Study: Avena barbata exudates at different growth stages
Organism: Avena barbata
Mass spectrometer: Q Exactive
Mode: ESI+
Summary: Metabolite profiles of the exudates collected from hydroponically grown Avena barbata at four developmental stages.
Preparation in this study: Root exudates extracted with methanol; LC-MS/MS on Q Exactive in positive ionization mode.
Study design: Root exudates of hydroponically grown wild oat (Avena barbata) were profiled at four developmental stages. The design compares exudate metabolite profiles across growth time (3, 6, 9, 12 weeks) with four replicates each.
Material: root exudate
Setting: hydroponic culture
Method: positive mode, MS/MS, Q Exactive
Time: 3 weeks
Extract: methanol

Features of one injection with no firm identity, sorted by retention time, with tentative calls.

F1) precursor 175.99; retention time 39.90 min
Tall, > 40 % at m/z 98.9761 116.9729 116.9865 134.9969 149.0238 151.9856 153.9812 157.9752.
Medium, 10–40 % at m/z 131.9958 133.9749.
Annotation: Likely inorganic or metal-containing ion.

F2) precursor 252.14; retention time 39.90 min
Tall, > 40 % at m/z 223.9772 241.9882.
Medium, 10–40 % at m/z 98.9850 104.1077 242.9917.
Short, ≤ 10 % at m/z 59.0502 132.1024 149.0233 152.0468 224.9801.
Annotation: By mass alone: 132.1024 C6H14NO2+, 104.1077 C5H14NO+, 59.0502 C3H7O+. Often a marker: 104.1077 (choline); isomers are possible.

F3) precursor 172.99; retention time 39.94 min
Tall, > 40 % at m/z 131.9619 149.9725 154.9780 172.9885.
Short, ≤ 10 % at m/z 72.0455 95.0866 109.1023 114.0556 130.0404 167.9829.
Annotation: Likely inorganic or metal-containing ion.

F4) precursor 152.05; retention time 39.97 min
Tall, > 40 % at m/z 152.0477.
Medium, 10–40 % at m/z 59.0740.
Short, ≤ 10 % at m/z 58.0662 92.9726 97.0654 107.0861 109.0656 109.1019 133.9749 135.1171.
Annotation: By mass alone: 58.0662 C3H8N+.

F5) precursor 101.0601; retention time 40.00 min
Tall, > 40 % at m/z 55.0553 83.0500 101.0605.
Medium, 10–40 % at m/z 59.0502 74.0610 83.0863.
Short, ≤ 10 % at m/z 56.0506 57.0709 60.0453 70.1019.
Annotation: By mass alone: 83.0500 C5H7O+, 59.0502 C3H7O+.

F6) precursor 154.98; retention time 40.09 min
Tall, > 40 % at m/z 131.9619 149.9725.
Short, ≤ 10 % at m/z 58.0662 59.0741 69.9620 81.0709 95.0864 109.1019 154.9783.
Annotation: Likely inorganic or metal-containing ion.

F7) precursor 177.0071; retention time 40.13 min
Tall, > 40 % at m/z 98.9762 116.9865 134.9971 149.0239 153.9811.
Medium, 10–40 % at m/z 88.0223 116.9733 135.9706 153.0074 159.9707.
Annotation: Probably not a sample metabolite as such: calcium adduct ion, CaC4H9O5+.

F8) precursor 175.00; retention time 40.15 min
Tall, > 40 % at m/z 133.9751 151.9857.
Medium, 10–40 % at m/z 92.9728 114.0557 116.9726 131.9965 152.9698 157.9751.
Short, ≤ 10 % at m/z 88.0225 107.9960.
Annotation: Likely inorganic or metal-containing ion.

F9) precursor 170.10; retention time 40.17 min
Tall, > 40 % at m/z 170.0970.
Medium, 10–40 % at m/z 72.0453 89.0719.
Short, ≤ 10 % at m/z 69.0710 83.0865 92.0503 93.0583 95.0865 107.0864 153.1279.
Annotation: By mass alone: 107.0864 C8H11+, 95.0865 C7H11+, 83.0865 C6H11+, 69.0710 C5H9+.

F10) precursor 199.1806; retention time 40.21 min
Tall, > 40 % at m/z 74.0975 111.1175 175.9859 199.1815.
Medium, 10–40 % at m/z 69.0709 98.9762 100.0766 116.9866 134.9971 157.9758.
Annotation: By mass alone: 111.1175 C8H15+, 100.0766 C5H10NO+, 74.0975 C4H12N+, 69.0709 C5H9+.

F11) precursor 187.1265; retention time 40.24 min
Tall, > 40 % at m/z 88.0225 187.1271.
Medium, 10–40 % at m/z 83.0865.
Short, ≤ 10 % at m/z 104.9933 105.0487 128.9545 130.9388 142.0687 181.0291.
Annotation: By mass alone: 83.0865 C6H11+.

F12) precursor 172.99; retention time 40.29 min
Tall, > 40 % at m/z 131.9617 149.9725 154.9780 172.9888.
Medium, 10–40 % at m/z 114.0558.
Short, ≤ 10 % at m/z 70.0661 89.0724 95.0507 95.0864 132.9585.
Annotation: Likely inorganic or metal-containing ion.

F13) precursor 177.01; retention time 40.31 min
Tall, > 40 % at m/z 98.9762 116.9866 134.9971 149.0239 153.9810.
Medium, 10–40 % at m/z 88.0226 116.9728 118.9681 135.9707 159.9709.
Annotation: Probably not a sample metabolite as such: calcium adduct ion, CaC7H7NO2+.

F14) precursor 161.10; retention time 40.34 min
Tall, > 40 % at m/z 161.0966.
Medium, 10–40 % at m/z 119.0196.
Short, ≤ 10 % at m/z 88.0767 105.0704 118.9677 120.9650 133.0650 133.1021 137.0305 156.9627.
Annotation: No confident match or formula.

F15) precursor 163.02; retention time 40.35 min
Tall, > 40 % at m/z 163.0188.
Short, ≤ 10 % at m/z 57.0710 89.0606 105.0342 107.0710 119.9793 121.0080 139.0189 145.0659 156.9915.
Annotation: No confident match or formula.
